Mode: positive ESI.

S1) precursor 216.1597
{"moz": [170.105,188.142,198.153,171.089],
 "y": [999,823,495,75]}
Ion formula probably C11H22NO3+. Much of the strong signal is not assigned to this ion. RT = 8.7 min

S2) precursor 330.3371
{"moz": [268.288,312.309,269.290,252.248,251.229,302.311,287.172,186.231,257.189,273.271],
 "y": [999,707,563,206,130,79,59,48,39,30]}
The ion is C20H44NO2+. A better scan would help confirm this. Much of the strong signal is not assigned to this ion. RT = 8.8 min

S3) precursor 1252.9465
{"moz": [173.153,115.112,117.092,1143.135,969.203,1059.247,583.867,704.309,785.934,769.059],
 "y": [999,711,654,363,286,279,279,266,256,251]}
By mass alone: 117.092 C6H13O2+, 115.112 C7H15O+. No formula scored well. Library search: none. RT = 8.9 min

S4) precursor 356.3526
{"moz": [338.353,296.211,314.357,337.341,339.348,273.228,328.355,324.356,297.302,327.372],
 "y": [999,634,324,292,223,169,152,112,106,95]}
Ion formula probably C22H46NO2+. Much of the strong signal is not assigned to this ion. RT = 8.9 min

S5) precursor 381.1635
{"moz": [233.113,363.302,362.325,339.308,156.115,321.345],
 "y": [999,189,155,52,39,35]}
Ion formula probably C22H25N2O2S+. A better scan would help confirm this. RT = 8.9 min

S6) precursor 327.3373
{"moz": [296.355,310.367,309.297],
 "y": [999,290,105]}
The ion is C20H43N2O+. A better scan would help confirm this. Much of the strong signal is not assigned to this ion. RT = 8.9 min

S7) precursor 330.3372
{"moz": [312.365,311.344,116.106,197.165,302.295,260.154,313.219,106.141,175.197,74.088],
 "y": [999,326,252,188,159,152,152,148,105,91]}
Ion formula probably C20H44NO2+. Much of the strong signal is not assigned to this ion. RT = 8.9 min

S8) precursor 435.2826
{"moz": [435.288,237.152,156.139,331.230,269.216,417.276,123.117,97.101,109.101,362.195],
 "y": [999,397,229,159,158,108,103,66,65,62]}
By mass alone: 156.139 C9H18NO+, 123.117 C9H15+, 97.101 C7H13+. No formula scored well. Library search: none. RT = 8.9 min

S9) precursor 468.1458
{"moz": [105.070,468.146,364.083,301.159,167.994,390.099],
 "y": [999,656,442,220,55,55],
 "annotation": ["C8H9+","precursor","C21H18NOS2+ (loss of C8H8)","C22H21O+ (loss of C7H5NS2)","C7H6NS2+","C23H20NOS2+ (loss of C6H6)"]}
Ion formula probably C29H26NOS2+. RT = 9.0 min

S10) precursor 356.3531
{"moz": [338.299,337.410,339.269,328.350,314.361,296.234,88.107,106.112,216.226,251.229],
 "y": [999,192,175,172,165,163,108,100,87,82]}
Ion formula probably C22H46NO2+. Much of the strong signal is not assigned to this ion. RT = 9.0 min

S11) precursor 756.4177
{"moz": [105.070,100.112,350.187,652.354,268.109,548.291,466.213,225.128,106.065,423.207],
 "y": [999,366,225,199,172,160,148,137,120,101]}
By mass alone: 106.065 C7H8N+, 105.070 C8H9+, 100.112 C6H14N+. No formula scored well. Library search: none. RT = 9.0 min

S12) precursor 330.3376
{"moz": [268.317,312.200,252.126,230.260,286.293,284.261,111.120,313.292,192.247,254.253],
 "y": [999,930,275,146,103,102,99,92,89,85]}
Ion formula probably C20H44NO2+. Much of the strong signal is not assigned to this ion. RT = 9.1 min

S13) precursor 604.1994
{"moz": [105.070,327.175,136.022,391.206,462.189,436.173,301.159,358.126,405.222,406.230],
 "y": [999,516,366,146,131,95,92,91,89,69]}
By mass alone: 105.070 C8H9+. Ranked ion formulas (unconfirmed): C33H34NO8S+ (score 0.28, explains 100%). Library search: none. RT = 9.1 min

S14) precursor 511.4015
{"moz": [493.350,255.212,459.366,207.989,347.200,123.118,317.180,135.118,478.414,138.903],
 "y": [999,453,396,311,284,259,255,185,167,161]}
By mass alone: 135.118 C10H15+, 123.118 C9H15+. No formula scored well. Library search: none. RT = 9.1 min

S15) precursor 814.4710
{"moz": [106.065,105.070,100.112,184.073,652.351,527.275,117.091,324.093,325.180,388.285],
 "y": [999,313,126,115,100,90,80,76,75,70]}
By mass alone: 106.065 C7H8N+, 105.070 C8H9+, 100.112 C6H14N+. No formula scored well. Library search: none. RT = 9.1 min

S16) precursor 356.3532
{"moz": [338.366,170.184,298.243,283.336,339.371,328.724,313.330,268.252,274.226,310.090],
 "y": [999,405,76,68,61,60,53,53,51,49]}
Ion formula probably C22H46NO2+. Much of the strong signal is not assigned to this ion. RT = 9.2 min

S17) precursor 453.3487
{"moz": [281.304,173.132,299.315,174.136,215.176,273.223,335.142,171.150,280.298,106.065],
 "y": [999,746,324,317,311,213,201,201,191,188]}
By mass alone: 173.132 C13H17+, 171.150 C9H19N2O+, 106.065 C7H8N+. No formula scored well. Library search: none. RT = 9.2 min

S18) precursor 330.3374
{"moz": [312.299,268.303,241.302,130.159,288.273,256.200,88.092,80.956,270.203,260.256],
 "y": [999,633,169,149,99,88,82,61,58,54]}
Ion formula probably C20H44NO2+. Much of the strong signal is not assigned to this ion. RT = 9.2 min

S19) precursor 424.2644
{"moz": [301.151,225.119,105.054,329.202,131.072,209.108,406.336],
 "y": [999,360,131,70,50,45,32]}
Ion formula probably C30H34NO+. A better scan would help confirm this. Much of the strong signal is not assigned to this ion. RT = 9.2 min

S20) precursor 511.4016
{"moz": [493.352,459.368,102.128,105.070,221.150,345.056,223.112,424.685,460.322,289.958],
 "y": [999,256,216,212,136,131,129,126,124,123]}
By mass alone: 105.070 C8H9+, 102.128 C6H16N+. No formula scored well. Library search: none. RT = 9.2 min

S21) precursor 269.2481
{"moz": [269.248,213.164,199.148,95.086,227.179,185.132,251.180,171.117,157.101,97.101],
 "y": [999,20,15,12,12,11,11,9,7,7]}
Ion formula probably C17H33O2+. RT = 9.3 min

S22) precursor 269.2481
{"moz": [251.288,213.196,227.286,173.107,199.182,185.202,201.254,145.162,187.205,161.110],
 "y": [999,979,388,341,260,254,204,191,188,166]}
The ion is C17H33O2+. A better scan would help confirm this. Much of the strong signal is not assigned to this ion. RT = 9.3 min

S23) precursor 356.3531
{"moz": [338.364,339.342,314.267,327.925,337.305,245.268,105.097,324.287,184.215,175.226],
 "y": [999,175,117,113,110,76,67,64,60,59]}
Ion formula probably C22H46NO2+. Much of the strong signal is not assigned to this ion. RT = 9.3 min

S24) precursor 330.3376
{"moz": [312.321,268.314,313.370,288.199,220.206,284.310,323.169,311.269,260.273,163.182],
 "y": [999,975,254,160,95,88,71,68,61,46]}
Ion formula probably C20H44NO2+. A better scan would help confirm this. Much of the strong signal is not assigned to this ion. RT = 9.4 min

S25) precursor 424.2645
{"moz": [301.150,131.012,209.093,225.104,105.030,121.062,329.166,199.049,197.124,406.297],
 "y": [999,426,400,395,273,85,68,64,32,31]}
The ion is C30H34NO+. A better scan would help confirm this. Much of the strong signal is not assigned to this ion. RT = 9.4 min

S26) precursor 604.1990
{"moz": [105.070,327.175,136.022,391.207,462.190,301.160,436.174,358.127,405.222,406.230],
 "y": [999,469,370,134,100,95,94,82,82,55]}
By mass alone: 105.070 C8H9+. Ranked ion formulas (unconfirmed): C33H34NO8S+ (score 0.09, explains 97%). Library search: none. RT = 9.4 min

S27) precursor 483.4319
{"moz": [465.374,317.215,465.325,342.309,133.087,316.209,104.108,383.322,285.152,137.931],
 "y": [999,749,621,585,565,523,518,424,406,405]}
By mass alone: 133.087 C6H13O3+, 104.108 C5H14NO+. No formula scored well. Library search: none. RT = 9.4 min

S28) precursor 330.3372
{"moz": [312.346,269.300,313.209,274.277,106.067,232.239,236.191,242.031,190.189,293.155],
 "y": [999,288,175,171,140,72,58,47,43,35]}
Ion formula probably C20H44NO2+. Much of the strong signal is not assigned to this ion. RT = 9.5 min

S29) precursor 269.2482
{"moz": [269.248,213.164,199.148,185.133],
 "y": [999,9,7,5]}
Ion formula probably C17H33O2+. RT = 9.6 min

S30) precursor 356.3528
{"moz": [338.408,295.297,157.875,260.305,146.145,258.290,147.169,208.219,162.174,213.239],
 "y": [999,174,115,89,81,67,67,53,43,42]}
Ion formula probably C22H46NO2+. Much of the strong signal is not assigned to this ion. RT = 9.6 min

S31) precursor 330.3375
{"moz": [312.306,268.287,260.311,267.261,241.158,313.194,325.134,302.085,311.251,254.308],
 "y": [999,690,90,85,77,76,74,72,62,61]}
Ion formula probably C20H44NO2+. Much of the strong signal is not assigned to this ion. RT = 9.7 min

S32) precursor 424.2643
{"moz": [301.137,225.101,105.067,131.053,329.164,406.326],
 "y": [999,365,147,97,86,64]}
The ion is C30H34NO+. A better scan would help confirm this. Much of the strong signal is not assigned to this ion. RT = 9.7 min

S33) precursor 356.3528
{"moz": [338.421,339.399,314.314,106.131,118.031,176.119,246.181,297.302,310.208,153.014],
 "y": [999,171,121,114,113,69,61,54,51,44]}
Ion formula probably C22H46NO2+. Much of the strong signal is not assigned to this ion. RT = 9.8 min

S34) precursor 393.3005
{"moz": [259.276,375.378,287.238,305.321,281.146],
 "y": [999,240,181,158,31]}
The ion is C24H41O4+. A better scan would help confirm this. Much of the strong signal is not assigned to this ion. RT = 9.8 min

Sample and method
Organism or sample type: Homo sapiens
Acquired on: LTQ Orbitrap Velos
Treatment: viral protein NSP5 C145A mutant plasmid
Material: cells
Strain: HEK293T
Time: 48 h
Study: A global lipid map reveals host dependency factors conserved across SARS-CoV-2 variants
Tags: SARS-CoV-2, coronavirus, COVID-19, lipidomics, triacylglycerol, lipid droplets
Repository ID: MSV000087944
